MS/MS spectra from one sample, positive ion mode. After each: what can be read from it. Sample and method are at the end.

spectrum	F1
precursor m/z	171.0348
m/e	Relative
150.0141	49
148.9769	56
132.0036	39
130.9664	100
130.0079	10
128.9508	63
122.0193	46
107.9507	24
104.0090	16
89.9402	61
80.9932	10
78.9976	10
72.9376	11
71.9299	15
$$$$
Probably not a sample metabolite as such: iron adduct ion, FeC6H13NO+. Observed at 388 s.

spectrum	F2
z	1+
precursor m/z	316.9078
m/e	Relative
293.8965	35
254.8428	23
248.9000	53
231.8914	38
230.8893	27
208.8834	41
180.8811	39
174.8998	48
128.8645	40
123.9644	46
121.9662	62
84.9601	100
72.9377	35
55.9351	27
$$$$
Reads as inorganic or metal-containing ion. Observed at 375 s.

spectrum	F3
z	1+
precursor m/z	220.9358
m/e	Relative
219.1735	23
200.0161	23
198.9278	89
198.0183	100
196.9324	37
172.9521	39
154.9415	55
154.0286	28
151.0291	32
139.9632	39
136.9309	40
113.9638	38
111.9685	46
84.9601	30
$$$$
Reads as inorganic or metal-containing ion. Observed at 375 s.

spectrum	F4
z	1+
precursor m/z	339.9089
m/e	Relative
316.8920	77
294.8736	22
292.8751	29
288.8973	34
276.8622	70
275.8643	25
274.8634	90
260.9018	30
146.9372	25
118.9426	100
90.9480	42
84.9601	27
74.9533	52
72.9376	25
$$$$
Reads as inorganic or metal-containing ion. Observed at 387 s.

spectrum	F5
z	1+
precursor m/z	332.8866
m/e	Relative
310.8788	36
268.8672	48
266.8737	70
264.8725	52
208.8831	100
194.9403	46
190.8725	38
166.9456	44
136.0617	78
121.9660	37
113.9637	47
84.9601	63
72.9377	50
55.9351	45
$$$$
Reads as inorganic or metal-containing ion. Observed at 385 s.

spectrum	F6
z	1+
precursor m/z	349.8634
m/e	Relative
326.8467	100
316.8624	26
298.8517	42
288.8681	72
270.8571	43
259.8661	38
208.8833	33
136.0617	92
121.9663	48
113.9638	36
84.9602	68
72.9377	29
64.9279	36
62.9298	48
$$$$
Reads as inorganic or metal-containing ion. Observed at 383 s.

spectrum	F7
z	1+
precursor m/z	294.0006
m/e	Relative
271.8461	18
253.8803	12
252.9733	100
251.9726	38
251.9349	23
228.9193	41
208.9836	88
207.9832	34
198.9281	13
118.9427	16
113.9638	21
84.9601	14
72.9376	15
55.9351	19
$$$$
Reads as inorganic or metal-containing ion. Observed at 376 s.

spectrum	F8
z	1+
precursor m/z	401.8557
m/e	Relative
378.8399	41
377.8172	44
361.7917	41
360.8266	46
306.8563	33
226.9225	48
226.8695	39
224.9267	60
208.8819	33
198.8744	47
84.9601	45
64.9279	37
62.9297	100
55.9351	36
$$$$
Reads as inorganic or metal-containing ion. Observed at 386 s.

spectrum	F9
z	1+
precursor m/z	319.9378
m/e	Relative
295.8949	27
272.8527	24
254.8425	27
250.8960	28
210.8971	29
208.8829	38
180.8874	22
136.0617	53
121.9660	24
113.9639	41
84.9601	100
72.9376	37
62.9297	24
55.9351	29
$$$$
Reads as inorganic or metal-containing ion. Observed at 387 s.

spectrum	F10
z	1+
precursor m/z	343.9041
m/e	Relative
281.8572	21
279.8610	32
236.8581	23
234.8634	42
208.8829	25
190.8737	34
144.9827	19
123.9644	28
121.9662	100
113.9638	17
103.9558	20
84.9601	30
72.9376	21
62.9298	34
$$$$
Reads as inorganic or metal-containing ion. Observed at 376 s.

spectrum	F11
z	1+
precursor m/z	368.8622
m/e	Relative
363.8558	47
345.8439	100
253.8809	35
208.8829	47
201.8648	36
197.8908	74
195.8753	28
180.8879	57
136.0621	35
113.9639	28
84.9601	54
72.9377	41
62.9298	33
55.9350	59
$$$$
Reads as inorganic or metal-containing ion. Observed at 387 s.

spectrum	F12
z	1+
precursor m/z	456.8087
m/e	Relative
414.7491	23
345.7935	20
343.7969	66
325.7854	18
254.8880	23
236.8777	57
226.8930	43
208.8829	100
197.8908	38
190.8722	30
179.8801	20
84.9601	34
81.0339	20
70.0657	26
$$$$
Reads as inorganic or metal-containing ion. Observed at 377 s.

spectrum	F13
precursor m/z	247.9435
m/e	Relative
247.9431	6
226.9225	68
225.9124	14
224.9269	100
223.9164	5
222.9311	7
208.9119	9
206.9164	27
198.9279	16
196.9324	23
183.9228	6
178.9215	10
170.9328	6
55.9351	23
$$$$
Reads as inorganic or metal-containing ion. Observed at 386 s.

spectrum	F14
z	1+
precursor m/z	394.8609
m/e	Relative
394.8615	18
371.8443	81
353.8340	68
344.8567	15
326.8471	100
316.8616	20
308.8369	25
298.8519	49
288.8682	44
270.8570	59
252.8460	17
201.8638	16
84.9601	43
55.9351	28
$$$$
Reads as inorganic or metal-containing ion. Observed at 381 s.

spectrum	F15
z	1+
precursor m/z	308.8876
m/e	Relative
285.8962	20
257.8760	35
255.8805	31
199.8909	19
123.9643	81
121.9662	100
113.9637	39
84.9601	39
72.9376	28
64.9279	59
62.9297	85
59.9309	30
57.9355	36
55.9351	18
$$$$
Reads as inorganic or metal-containing ion. Observed at 377 s.

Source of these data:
Instrument: Q Exactive Plus
Study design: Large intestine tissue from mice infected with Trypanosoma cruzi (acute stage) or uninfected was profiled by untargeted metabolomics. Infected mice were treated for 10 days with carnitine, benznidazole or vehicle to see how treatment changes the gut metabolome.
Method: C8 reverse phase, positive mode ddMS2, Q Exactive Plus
Run type: standard
Data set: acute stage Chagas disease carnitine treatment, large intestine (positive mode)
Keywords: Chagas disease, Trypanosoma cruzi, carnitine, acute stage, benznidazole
